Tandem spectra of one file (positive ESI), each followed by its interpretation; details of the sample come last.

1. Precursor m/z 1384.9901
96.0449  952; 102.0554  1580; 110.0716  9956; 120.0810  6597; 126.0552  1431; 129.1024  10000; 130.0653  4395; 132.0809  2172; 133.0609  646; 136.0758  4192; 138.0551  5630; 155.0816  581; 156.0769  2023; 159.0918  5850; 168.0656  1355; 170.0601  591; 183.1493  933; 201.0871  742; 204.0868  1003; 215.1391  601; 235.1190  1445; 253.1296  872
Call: Fragments with one fitting formula: 159.0918 C10H11N2+, 156.0769 C6H10N3O2+, 155.0816 C7H11N2O2+, 138.0551 C7H8NO2+, 136.0758 C8H10NO+, 132.0809 C9H10N+, 130.0653 C9H8N+, 129.1024 C6H13N2O+, 126.0552 C6H8NO2+, 120.0810 C8H10N+, 110.0716 C5H8N3+, 102.0554 C4H8NO2+, 96.0449 C5H6NO+. RT 24.6 min.

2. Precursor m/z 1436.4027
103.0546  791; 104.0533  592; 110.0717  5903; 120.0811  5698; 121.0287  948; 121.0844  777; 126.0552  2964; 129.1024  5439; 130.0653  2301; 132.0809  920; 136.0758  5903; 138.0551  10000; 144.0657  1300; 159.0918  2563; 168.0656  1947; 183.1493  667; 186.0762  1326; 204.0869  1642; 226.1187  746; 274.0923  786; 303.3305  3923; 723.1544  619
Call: Fragments with one fitting formula: 159.0918 C10H11N2+, 144.0657 C6H10NO3+, 138.0551 C7H8NO2+, 136.0758 C8H10NO+, 132.0809 C9H10N+, 130.0653 C9H8N+, 129.1024 C6H13N2O+, 126.0552 C6H8NO2+, 120.0811 C8H10N+, 110.0717 C5H8N3+, 103.0546 C8H7+. RT 26.0 min.

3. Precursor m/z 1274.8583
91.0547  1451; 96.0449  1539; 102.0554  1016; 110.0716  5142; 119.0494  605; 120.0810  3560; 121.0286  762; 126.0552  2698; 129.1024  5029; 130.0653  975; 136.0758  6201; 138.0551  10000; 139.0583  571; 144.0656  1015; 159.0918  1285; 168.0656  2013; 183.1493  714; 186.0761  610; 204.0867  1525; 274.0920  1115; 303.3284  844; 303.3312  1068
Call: Fragments with one fitting formula: 159.0918 C10H11N2+, 144.0656 C6H10NO3+, 138.0551 C7H8NO2+, 136.0758 C8H10NO+, 130.0653 C9H8N+, 129.1024 C6H13N2O+, 126.0552 C6H8NO2+, 120.0810 C8H10N+, 110.0716 C5H8N3+, 102.0554 C4H8NO2+, 96.0449 C5H6NO+, 91.0547 C7H7+. RT 25.4 min.

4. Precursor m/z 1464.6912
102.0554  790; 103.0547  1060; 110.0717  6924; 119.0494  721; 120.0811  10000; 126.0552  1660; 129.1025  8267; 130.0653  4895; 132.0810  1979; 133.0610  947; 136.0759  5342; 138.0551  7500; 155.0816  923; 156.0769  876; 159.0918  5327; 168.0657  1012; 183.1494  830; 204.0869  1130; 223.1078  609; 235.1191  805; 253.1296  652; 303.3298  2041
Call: Fragments with one fitting formula: 159.0918 C10H11N2+, 156.0769 C6H10N3O2+, 155.0816 C7H11N2O2+, 138.0551 C7H8NO2+, 136.0759 C8H10NO+, 132.0810 C9H10N+, 130.0653 C9H8N+, 129.1025 C6H13N2O+, 126.0552 C6H8NO2+, 120.0811 C8H10N+, 110.0717 C5H8N3+, 103.0547 C8H7+, 102.0554 C4H8NO2+. RT 23.8 min.

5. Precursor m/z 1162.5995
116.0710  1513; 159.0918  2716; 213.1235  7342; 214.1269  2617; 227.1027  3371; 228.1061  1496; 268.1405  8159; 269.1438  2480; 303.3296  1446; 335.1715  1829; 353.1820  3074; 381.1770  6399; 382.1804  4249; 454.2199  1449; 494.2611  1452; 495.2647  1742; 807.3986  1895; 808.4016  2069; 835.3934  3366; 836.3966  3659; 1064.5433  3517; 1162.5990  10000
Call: Fragments with one fitting formula: 159.0918 C10H11N2+, 116.0710 C5H10NO2+. RT 16.7 min.

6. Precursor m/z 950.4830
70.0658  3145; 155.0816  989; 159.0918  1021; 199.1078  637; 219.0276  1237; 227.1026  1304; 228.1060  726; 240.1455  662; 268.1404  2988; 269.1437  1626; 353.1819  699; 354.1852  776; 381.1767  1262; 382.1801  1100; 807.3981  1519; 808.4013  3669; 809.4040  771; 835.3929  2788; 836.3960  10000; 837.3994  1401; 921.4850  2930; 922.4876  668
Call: Fragments with one fitting formula: 159.0918 C10H11N2+, 70.0658 C4H8N+. RT 16.8 min.

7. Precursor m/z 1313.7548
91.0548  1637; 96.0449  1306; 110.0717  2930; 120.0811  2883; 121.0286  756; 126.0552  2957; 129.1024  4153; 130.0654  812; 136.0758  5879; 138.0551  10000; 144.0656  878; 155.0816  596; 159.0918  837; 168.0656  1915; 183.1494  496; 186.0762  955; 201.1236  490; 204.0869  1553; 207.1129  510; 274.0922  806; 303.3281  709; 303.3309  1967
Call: Fragments with one fitting formula: 159.0918 C10H11N2+, 155.0816 C7H11N2O2+, 144.0656 C6H10NO3+, 138.0551 C7H8NO2+, 136.0758 C8H10NO+, 130.0654 C9H8N+, 129.1024 C6H13N2O+, 126.0552 C6H8NO2+, 120.0811 C8H10N+, 110.0717 C5H8N3+, 96.0449 C5H6NO+, 91.0548 C7H7+. RT 25.5 min.

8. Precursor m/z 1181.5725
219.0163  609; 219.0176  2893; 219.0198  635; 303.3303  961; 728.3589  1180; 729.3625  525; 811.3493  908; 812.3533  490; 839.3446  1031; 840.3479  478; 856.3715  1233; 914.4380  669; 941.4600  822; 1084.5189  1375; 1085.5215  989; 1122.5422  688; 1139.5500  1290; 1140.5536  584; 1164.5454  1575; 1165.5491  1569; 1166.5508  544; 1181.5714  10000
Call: Unassigned. RT 17.0 min.

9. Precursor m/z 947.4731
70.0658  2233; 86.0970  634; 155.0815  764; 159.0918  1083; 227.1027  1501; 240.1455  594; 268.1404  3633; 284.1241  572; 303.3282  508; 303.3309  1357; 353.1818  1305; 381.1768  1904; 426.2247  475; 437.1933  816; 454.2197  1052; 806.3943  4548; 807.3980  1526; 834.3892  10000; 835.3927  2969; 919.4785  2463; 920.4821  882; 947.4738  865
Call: Fragments with one fitting formula: 159.0918 C10H11N2+, 86.0970 C5H12N+, 70.0658 C4H8N+. RT 18.8 min.

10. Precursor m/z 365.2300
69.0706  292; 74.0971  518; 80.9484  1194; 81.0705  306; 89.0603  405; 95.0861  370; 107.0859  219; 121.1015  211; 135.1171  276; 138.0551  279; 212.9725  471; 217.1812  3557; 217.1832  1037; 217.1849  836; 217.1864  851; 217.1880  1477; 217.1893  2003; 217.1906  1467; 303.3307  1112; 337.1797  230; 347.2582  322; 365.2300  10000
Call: Fragments with one fitting formula: 138.0551 C7H8NO2+, 135.1171 C10H15+, 121.1015 C9H13+, 107.0859 C8H11+, 95.0861 C7H11+, 89.0603 C4H9O2+, 81.0705 C6H9+, 74.0971 C4H12N+, 69.0706 C5H9+. RT 30.8 min.

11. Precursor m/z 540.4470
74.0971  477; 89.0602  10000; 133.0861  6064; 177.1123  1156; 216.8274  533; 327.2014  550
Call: [M+NH4]+ of C28H58O8; a weak lead is CCCCCCCCCCCCCCOCCOCCOCCOCCOCCOCCOCCO or something close to it. RT 30.9 min.
Ranked candidates for C28H58O8 [M+NH4]+: 58% CCCCCCCCCCCCCCOCCOCCOCCOCCOCCOCCOCCO; 42% none of these
Peaks: 327.2014 C14H31O8+

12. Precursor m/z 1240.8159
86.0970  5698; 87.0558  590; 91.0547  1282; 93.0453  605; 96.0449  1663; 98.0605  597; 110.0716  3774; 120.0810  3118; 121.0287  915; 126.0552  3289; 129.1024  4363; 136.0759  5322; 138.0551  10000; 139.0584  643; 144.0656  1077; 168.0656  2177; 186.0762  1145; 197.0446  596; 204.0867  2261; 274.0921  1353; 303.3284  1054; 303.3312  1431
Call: Fragments with one fitting formula: 144.0656 C6H10NO3+, 138.0551 C7H8NO2+, 136.0759 C8H10NO+, 129.1024 C6H13N2O+, 126.0552 C6H8NO2+, 120.0810 C8H10N+, 110.0716 C5H8N3+, 98.0605 C5H8NO+, 96.0449 C5H6NO+, 93.0453 C5H5N2+, 91.0547 C7H7+, 87.0558 C3H7N2O+, 86.0970 C5H12N+. RT 25.6 min.

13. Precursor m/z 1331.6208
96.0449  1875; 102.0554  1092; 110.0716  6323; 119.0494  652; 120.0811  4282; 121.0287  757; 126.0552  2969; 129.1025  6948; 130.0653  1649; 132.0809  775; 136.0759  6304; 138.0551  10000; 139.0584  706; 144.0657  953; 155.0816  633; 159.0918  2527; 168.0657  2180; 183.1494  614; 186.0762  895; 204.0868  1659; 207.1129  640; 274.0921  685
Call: Fragments with one fitting formula: 159.0918 C10H11N2+, 155.0816 C7H11N2O2+, 144.0657 C6H10NO3+, 138.0551 C7H8NO2+, 136.0759 C8H10NO+, 132.0809 C9H10N+, 130.0653 C9H8N+, 129.1025 C6H13N2O+, 126.0552 C6H8NO2+, 120.0811 C8H10N+, 110.0716 C5H8N3+, 102.0554 C4H8NO2+, 96.0449 C5H6NO+. RT 24.7 min.

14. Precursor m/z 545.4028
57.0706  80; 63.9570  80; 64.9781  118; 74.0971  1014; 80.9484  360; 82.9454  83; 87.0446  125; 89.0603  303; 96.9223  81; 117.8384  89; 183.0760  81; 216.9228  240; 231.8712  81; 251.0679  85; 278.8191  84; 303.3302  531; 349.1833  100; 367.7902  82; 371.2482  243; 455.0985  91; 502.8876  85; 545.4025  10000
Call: Ion formula probably C28H58NaO8+. This ion alone may not settle the call. RT 30.8 min.

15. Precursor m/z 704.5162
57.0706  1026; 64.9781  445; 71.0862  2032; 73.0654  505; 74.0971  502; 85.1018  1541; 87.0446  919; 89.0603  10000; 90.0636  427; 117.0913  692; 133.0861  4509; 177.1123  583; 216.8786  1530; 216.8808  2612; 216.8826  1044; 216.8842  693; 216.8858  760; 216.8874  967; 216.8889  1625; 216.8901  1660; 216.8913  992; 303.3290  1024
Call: [M+NH4]+ of C34H70O13; a weak lead is CCCCCCCCCCOCCOCCOCCOCCOCCOCCOCCOCCOCCOCCOCCOCCO or something close to it. RT 31.3 min.
Ranked candidates for C34H70O13 [M+NH4]+: 52% CCCCCCCCCCOCCOCCOCCOCCOCCOCCOCCOCCOCCOCCOCCOCCO; 48% none of these
Peaks: 177.1123 C8H17O4+; 133.0861 C6H13O3+; 117.0913 C6H13O2+; 89.0603 C4H9O2+; 87.0446 C4H7O2+; 85.1018 C6H13+; 73.0654 C4H9O+; 71.0862 C5H11+; 57.0706 C4H9+

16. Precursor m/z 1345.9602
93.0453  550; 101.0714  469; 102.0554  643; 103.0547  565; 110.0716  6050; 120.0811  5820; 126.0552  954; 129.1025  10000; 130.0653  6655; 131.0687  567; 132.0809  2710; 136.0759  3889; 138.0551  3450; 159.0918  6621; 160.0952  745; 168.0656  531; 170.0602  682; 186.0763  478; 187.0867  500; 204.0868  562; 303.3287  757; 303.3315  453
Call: Fragments with one fitting formula: 159.0918 C10H11N2+, 138.0551 C7H8NO2+, 136.0759 C8H10NO+, 132.0809 C9H10N+, 130.0653 C9H8N+, 129.1025 C6H13N2O+, 126.0552 C6H8NO2+, 120.0811 C8H10N+, 110.0716 C5H8N3+, 103.0547 C8H7+, 102.0554 C4H8NO2+, 93.0453 C5H5N2+. RT 22.1 min.

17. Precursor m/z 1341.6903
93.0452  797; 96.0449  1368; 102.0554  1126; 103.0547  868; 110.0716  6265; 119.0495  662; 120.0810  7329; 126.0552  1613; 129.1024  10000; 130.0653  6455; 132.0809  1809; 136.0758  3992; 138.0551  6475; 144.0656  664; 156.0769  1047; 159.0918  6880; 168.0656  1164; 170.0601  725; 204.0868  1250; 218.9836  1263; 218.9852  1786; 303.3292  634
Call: Fragments with one fitting formula: 159.0918 C10H11N2+, 156.0769 C6H10N3O2+, 144.0656 C6H10NO3+, 138.0551 C7H8NO2+, 136.0758 C8H10NO+, 132.0809 C9H10N+, 130.0653 C9H8N+, 129.1024 C6H13N2O+, 126.0552 C6H8NO2+, 120.0810 C8H10N+, 110.0716 C5H8N3+, 103.0547 C8H7+, 102.0554 C4H8NO2+, 96.0449 C5H6NO+, 93.0452 C5H5N2+. RT 22.4 min.

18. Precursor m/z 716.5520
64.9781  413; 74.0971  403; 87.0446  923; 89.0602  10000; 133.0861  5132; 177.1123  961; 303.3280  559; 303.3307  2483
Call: [M+NH4]+ of C36H74O12; a weak lead is CCCCCCCCCCCCCCOCCOCCOCCOCCOCCOCCOCCOCCOCCOCCOCCO or something close to it. RT 30.7 min.
Ranked candidates for C36H74O12 [M+NH4]+: 58% CCCCCCCCCCCCCCOCCOCCOCCOCCOCCOCCOCCOCCOCCOCCOCCO; 42% none of these
Peaks: 177.1123 C8H17O4+; 133.0861 C6H13O3+; 89.0602 C4H9O2+; 87.0446 C4H7O2+

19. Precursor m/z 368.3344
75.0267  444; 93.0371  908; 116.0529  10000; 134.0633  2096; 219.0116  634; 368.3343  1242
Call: Candidate ion formulas, none certain: C23H46NS+ (42% of fragment height). RT 31.1 min.

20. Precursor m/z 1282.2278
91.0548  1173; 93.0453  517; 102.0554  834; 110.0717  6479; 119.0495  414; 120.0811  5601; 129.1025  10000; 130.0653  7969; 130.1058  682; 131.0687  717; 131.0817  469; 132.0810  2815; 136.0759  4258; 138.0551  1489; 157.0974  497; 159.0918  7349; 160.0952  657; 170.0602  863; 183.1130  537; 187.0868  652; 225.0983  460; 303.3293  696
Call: Fragments with one fitting formula: 159.0918 C10H11N2+, 138.0551 C7H8NO2+, 136.0759 C8H10NO+, 132.0810 C9H10N+, 130.0653 C9H8N+, 129.1025 C6H13N2O+, 120.0811 C8H10N+, 110.0717 C5H8N3+, 102.0554 C4H8NO2+, 93.0453 C5H5N2+, 91.0548 C7H7+. RT 22.0 min.

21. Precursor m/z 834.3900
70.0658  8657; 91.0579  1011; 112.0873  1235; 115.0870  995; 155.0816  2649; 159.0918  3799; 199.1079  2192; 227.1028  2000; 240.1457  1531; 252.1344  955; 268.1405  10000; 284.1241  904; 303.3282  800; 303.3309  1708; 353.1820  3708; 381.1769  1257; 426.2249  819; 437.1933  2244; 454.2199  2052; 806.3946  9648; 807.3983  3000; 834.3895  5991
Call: Fragments with one fitting formula: 159.0918 C10H11N2+, 155.0816 C7H11N2O2+, 115.0870 C5H11N2O+, 112.0873 C5H10N3+, 70.0658 C4H8N+. RT 16.7 min.

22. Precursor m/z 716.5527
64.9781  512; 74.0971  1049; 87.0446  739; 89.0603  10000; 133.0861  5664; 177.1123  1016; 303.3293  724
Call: Ion C36H78NO12+, likely [M+NH4]+ of C36H74O12; structure open. RT 31.2 min.
Ranked candidates for C36H74O12 [M+NH4]+: 46% CCCCCCCCCCCCCCOCCOCCOCCOCCOCCOCCOCCOCCOCCOCCOCCO; 54% none of these
Peaks: 177.1123 C8H17O4+; 133.0861 C6H13O3+; 89.0603 C4H9O2+; 87.0446 C4H7O2+

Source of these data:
Sample origin: Vipera
Instrument: Q Exactive HF
Study design: Top-down proteomics of venoms from twelve Turkish viper species. Each venom was analysed native and after reduction with TCEP to characterise venom proteoforms including disulfide-bonded ones.
Preparation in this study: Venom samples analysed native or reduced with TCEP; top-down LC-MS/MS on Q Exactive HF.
Treatment: native (not reduced)
Material: venom
Title: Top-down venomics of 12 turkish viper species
Tags: Venom, Top-down proteomics, Top-down venomics
